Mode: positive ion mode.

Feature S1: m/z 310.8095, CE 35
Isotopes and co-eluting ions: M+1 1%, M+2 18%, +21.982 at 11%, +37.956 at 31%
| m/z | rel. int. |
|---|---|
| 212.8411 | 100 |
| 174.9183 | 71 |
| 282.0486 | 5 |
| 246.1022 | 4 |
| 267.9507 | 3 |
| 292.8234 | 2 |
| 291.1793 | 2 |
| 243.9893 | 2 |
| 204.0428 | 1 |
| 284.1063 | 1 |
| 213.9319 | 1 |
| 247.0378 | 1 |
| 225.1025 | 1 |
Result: Reads as inorganic or metal-containing ion. Confidence 0.65. It comes off at 320 s.

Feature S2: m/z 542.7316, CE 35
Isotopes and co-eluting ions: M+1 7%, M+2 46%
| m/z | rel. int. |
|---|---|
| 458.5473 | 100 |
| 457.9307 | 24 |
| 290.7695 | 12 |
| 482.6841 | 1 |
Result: Reads as inorganic or metal-containing ion. Confidence 0.65. It comes off at 333 s.

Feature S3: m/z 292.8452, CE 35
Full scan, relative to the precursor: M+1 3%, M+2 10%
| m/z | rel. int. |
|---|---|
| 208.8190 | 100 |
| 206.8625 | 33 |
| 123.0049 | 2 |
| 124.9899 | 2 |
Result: Reads as inorganic or metal-containing ion. A better scan would help confirm this. Confidence 0.78. It comes off at 336 s.

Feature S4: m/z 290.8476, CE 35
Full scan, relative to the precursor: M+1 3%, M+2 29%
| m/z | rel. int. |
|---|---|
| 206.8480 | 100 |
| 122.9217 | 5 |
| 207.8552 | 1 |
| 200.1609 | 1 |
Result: Reads as inorganic or metal-containing ion. Confidence 0.65. It comes off at 338 s.

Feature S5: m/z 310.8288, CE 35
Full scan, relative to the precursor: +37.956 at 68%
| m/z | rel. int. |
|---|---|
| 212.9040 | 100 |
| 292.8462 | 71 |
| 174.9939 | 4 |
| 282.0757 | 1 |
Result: Reads as inorganic or metal-containing ion. Confidence 0.65. It comes off at 339 s.

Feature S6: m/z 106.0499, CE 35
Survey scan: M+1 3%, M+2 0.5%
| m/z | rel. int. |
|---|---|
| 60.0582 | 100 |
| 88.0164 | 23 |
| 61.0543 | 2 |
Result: Composition C3H8NO3+; not identified further. It comes off at 343 s.

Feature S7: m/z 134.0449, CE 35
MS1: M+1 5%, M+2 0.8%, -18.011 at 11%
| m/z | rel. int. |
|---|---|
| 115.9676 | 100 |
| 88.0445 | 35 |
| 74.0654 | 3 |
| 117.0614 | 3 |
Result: Ion formula probably C4H8NO4+. A better scan would help confirm this. Much of the strong signal is not assigned to this ion. It comes off at 348 s.

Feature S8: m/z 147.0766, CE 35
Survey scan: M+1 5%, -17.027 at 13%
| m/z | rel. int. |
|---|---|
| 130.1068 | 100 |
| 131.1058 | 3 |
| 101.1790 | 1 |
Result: Ion formula probably C5H11N2O3+. Another ion of the same compound would help confirm this. Much of the strong signal is not assigned to this ion. It comes off at 348 s.

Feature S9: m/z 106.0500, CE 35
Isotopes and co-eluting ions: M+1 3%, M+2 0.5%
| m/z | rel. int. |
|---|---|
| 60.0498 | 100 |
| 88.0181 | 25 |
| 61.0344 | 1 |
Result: Ion formula probably C3H8NO3+. A better scan would help confirm this. Much of the strong signal is not assigned to this ion. It comes off at 348 s.

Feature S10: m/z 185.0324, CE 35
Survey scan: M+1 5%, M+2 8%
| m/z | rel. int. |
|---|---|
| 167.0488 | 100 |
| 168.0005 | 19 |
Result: Composition C5H10KN2O3+; not identified further. Another ion of the same compound would help confirm this. Much of the strong signal is not assigned to this ion. It comes off at 352 s.

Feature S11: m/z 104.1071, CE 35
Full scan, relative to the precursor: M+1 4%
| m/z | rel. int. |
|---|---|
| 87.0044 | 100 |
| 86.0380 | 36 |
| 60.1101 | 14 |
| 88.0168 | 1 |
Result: Ion formula probably C5H14NO+. A better scan would help confirm this. Much of the strong signal is not assigned to this ion. It comes off at 353 s.

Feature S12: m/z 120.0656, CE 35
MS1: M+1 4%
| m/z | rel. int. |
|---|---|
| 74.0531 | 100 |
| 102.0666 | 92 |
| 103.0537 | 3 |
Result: Ion formula probably C4H10NO3+. Much of the strong signal is not assigned to this ion. It comes off at 355 s.

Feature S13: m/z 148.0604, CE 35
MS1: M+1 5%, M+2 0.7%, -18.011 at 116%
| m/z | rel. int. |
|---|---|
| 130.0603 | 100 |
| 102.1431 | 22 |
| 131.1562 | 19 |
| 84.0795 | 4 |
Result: Composition C5H10NO4+; not identified further. A better scan would help confirm this. Much of the strong signal is not assigned to this ion. It comes off at 358 s.

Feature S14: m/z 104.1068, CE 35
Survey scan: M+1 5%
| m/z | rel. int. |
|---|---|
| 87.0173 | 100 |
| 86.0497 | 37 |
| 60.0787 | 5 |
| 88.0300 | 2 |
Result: Composition C5H14NO+; not identified further. A better scan would help confirm this. Much of the strong signal is not assigned to this ion. It comes off at 360 s.

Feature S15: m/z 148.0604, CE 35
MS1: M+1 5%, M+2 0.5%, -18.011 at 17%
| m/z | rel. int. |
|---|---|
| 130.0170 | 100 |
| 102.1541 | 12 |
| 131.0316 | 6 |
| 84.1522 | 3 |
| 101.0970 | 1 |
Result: Ion formula probably C5H10NO4+. Much of the strong signal is not assigned to this ion. It comes off at 360 s.

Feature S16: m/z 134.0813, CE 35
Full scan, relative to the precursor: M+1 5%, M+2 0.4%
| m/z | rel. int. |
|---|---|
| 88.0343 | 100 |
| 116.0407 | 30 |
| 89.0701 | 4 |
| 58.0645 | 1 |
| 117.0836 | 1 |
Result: Ion formula probably C5H12NO3+. A better scan would help confirm this. Much of the strong signal is not assigned to this ion. It comes off at 375 s.

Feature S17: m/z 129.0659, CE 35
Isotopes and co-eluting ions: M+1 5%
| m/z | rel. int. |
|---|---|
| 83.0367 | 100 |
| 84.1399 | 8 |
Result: Ion formula probably C5H9N2O2+. A better scan would help confirm this. Confidence 0.85. It comes off at 380 s.

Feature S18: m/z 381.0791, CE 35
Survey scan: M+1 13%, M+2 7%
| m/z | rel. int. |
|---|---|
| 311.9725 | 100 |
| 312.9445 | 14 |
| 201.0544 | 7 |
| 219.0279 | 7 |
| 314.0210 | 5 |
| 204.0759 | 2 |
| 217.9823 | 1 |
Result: Reads as inorganic or metal-containing ion. Confidence 0.65. It comes off at 385 s.

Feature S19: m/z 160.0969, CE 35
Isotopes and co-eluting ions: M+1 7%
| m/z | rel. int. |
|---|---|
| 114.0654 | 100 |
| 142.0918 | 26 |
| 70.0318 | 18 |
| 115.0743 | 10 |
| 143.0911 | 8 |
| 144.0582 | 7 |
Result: Ion formula probably C7H14NO3+. A better scan would help confirm this. Much of the strong signal is not assigned to this ion. It comes off at 393 s.

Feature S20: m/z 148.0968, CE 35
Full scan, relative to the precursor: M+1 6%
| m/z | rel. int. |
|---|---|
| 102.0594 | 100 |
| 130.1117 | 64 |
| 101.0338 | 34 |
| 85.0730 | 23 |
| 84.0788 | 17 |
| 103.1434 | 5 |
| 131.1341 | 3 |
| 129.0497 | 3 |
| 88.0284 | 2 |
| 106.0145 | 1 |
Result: Ion formula probably C6H14NO3+. Much of the strong signal is not assigned to this ion. It comes off at 396 s.

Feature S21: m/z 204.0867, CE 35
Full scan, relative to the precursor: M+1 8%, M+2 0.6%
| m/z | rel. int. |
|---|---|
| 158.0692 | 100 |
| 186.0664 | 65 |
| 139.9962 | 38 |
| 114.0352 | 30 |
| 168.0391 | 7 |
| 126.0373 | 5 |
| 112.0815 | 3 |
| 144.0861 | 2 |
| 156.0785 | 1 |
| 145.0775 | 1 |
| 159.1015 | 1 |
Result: Ion formula probably C8H14NO5+. Another ion of the same compound would help confirm this. Much of the strong signal is not assigned to this ion. It comes off at 411 s.

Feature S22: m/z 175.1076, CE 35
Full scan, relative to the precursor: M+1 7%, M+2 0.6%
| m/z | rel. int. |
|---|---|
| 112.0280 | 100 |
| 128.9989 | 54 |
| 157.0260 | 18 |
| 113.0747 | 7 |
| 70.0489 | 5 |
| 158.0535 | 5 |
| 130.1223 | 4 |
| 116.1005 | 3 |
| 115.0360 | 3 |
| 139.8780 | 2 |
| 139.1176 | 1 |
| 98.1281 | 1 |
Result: Ion formula probably C7H15N2O3+. A better scan would help confirm this. It comes off at 415 s.

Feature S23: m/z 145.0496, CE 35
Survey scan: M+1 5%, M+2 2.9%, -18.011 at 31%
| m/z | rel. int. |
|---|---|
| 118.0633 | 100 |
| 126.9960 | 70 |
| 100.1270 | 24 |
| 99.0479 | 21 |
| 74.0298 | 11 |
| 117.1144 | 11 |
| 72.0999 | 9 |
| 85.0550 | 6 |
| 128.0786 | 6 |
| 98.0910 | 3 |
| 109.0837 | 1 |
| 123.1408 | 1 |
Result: Ion formula probably C6H9O4+. A better scan would help confirm this. Much of the strong signal is not assigned to this ion. It comes off at 422 s.

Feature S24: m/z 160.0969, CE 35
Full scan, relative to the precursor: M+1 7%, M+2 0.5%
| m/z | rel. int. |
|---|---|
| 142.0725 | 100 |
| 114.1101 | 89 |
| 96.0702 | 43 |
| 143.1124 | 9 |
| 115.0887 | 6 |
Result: Ion formula probably C7H14NO3+. A better scan would help confirm this. Much of the strong signal is not assigned to this ion. It comes off at 428 s.

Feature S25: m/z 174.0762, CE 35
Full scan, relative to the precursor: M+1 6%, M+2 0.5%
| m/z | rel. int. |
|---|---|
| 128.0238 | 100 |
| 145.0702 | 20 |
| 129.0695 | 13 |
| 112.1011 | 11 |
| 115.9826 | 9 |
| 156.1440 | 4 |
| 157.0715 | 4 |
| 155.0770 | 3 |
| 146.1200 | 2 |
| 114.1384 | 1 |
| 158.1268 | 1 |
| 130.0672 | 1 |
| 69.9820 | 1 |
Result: Ion formula probably C7H12NO4+. A better scan would help confirm this. Much of the strong signal is not assigned to this ion. It comes off at 428 s.

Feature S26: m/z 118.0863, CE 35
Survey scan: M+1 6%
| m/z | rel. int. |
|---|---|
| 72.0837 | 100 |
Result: Composition C5H12NO2+; not identified further. A better scan would help confirm this. It comes off at 429 s.

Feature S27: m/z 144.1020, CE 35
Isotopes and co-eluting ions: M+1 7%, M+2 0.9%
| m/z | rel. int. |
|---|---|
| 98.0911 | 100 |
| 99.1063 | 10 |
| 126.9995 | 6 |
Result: Ion formula probably C7H14NO2+. Much of the strong signal is not assigned to this ion. It comes off at 431 s.

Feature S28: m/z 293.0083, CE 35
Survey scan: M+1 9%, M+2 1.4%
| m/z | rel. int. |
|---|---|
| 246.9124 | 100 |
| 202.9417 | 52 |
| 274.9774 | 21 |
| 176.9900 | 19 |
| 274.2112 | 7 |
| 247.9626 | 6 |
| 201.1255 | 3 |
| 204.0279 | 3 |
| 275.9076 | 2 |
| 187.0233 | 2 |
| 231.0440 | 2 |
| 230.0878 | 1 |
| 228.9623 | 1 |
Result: Reads as inorganic or metal-containing ion. Confidence 0.80. It comes off at 435 s.

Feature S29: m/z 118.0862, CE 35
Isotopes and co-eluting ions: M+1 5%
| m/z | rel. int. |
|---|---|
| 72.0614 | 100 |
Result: Ion formula probably C5H12NO2+. A better scan would help confirm this. Much of the strong signal is not assigned to this ion. It comes off at 469 s.

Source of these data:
Listed for the study as a whole: Jatropha curcas, blank sample
Acquired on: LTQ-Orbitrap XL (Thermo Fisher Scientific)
Sample: dev stage: stage 2; organism: Jatropha curcas; isolate: KDRI2022_SE15_JC0002
Data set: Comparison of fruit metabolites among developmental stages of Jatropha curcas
